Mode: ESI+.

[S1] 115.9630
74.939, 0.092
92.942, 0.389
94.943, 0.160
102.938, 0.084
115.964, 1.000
Reads as inorganic or metal-containing ion. This scan alone may not settle the call. (p = 0.78). Retention time: 728 s.

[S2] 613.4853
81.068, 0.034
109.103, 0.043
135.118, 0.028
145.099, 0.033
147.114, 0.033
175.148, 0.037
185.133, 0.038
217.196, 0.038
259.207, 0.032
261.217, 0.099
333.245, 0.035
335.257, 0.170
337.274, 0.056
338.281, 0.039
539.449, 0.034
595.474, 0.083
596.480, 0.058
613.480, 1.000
Neutral losses: H2O to 595.474. Best ion formula, uncertain: C39H65O5+. (p = 0.65). Retention time: 725 s.

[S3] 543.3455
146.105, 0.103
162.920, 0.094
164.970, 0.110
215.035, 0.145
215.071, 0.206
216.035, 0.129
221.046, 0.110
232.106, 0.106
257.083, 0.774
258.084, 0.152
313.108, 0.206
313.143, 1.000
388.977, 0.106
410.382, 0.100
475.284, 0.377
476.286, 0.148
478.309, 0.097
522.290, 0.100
Neutral losses: C5H8 to 475.284. Candidate ion formulas, none certain: C28H51N2O6S+ 0.20. Retention time: 720 s.

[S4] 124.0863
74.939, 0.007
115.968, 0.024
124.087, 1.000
Ion formula C6H10N3+; adduct and structure open. This scan alone may not settle the call. Retention time: 717 s.

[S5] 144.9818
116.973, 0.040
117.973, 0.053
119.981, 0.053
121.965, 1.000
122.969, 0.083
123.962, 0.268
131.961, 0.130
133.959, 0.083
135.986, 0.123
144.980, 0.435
Reads as inorganic or metal-containing ion. (p = 0.80). Retention time: 728 s.

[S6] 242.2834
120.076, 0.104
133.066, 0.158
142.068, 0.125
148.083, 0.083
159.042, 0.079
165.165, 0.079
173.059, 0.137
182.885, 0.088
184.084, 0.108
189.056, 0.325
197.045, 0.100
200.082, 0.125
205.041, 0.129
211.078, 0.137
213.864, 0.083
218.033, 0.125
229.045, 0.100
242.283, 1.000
Best ion formula, uncertain: C16H36N+. This scan alone may not settle the call. Much of the strong signal is not assigned to this ion. Retention time: 723 s.

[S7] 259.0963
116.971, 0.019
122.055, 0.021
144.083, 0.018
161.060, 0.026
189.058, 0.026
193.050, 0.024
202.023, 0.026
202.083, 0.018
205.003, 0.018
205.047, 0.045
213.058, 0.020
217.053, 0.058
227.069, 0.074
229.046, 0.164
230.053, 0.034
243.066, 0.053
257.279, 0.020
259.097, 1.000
Neutral losses: CH4O to 227.069. Ion formula C15H15O4+; adduct and structure open. Retention time: 718 s.

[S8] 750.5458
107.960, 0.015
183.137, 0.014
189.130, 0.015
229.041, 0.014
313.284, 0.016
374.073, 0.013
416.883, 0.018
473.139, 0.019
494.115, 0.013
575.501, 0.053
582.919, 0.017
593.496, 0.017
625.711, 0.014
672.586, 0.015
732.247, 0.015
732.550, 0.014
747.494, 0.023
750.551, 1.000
Ion formula C41H77NNaO9+; adduct and structure open. Another ion of the same compound would help confirm this. Retention time: 719 s.

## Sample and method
Sample origin: Citrus sinensis
Mass spectrometer: maXis 4G
Preparation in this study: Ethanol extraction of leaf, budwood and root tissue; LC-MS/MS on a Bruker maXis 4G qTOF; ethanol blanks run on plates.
Extract: ethanol
Strain: Valencia scion
Health: Sick
Material: Roots
Setting: orchard grove
Genotype: rootstock Swingle
Disease rating: 5
Title: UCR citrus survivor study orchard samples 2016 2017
